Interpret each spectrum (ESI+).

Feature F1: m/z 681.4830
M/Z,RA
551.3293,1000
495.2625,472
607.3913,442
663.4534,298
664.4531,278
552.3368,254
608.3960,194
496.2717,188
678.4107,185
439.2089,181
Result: Tentative composition C42H67NO4P+. Class: Organic phosphoric acids and derivatives. The selected precursor is its M+1 isotope peak. Confidence 0.82. Observed at 9.6 min.

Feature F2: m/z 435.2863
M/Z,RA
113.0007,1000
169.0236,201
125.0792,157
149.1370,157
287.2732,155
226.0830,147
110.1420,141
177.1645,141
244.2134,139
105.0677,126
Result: Small ions: 169.0236 C6H5N2O4+. Observed at 8.5 min.

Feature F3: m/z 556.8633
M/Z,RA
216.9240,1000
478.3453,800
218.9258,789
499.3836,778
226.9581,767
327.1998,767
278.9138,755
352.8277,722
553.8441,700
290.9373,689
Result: Reads as inorganic or metal-containing ion. Confidence 0.65. Observed at 11.4 min.

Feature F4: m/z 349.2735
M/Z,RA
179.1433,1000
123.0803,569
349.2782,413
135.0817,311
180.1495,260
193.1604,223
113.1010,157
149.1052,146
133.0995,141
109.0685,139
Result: The ion is C22H37O3+. Observed at 7.7 min.

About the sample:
Sample origin: Mus musculus
MS platform: maXis
Preparation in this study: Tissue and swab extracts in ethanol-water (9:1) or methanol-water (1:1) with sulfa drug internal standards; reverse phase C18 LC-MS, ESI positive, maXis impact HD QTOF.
Extract: ethanol-water (9:1)
Health: healthy
Method: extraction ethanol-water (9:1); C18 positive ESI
Sex: female
Genotype: specific pathogen free
Dataset: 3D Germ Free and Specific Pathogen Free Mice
